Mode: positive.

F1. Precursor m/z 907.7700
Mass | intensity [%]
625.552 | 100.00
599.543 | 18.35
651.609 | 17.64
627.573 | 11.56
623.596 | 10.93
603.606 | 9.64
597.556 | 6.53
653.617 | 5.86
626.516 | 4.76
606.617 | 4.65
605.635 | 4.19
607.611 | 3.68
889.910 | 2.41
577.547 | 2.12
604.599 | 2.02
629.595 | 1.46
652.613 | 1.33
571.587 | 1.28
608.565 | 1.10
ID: Ion C57H104NaO6+, likely [M+Na]+ of C57H104O6; structure open. Class: Glycerolipids. This scan alone may not settle the call. Confidence 0.91. Observed at 28.4 min.
Fragment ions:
627.573 C42H75O3+
625.552 C40H74NaO3+
623.596 C40H79O4+
599.543 C40H71O3+

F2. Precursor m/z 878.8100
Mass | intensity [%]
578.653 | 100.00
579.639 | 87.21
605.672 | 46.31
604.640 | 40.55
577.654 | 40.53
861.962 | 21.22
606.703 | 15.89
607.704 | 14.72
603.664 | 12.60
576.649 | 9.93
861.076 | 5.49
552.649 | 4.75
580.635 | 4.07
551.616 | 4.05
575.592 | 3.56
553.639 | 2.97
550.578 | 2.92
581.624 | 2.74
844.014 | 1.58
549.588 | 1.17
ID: Best ion formula, uncertain: C55H106NO6+. What was isolated is the M+2 isotope of that ion. Observed at 28.3 min.

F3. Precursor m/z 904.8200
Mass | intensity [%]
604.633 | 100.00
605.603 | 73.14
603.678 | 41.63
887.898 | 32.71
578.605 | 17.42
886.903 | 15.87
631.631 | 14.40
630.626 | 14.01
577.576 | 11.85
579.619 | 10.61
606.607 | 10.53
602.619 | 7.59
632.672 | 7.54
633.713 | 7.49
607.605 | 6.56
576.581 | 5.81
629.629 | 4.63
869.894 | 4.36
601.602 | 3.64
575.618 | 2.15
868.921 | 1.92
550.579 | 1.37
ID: Best ion formula, uncertain: C57H108NO6+. What was isolated is the M+2 isotope of that ion. Observed at 28.4 min.

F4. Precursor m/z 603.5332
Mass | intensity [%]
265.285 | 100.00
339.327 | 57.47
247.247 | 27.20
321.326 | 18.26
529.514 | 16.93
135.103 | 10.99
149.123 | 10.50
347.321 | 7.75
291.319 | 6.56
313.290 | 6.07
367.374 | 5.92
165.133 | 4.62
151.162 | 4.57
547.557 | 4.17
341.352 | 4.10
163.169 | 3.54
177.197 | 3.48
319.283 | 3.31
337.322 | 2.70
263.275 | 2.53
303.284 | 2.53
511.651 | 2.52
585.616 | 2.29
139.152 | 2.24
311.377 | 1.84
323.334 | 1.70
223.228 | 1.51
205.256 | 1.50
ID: Best ion formula, uncertain: C39H71O4+. Observed at 28.4 min.

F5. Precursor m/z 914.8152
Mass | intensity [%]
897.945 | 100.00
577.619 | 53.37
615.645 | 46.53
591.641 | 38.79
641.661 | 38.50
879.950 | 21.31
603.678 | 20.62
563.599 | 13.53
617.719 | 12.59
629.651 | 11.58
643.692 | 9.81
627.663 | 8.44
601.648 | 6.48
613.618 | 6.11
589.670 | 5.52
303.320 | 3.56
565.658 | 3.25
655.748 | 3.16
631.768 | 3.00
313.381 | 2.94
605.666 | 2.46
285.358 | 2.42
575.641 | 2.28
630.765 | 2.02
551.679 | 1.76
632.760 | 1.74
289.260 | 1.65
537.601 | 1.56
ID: Best ion formula, uncertain: C58H108NO6+. Observed at 28.3 min.

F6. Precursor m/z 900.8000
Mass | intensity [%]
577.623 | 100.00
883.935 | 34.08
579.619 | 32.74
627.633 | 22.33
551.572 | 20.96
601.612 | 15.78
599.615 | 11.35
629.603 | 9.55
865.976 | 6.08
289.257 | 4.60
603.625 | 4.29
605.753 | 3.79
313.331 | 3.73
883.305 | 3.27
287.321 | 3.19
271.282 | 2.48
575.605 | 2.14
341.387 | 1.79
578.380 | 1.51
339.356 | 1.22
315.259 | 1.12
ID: Best ion formula, uncertain: C57H106NO6+. Observed at 28.2 min.

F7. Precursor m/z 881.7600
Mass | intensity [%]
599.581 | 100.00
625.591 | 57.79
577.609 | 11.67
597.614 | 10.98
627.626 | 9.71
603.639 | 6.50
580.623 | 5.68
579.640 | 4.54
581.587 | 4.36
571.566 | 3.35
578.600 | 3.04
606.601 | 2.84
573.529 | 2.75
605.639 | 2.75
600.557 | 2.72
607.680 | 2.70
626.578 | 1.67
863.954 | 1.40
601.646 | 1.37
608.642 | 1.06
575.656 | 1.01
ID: Ion formula C55H102NaO6+; adduct and structure open. This scan alone may not settle the call. Observed at 28.3 min.

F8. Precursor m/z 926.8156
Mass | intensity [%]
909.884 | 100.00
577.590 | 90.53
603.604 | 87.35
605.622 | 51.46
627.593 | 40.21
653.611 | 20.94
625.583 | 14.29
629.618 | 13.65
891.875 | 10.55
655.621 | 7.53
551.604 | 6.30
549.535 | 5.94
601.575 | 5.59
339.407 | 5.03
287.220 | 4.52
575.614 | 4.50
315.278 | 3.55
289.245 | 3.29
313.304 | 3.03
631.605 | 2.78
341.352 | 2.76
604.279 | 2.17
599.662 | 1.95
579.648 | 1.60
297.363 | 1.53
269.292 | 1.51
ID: Best ion formula, uncertain: C59H108NO6+. Observed at 28.2 min.

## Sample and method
Organism: Homo sapiens
MS platform: LTQ Orbitrap Velos
Study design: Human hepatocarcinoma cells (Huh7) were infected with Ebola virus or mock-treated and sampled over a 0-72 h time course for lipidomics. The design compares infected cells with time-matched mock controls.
Run details: time: 48 h; treatment: mock infection (no virus); material: hepatocarcinoma cell line cells; method: lipidomics LC-MS/MS positive mode, LTQ Orbitrap Velos; extract: chloroform/methanol lipid phase (MPLEx)
Title: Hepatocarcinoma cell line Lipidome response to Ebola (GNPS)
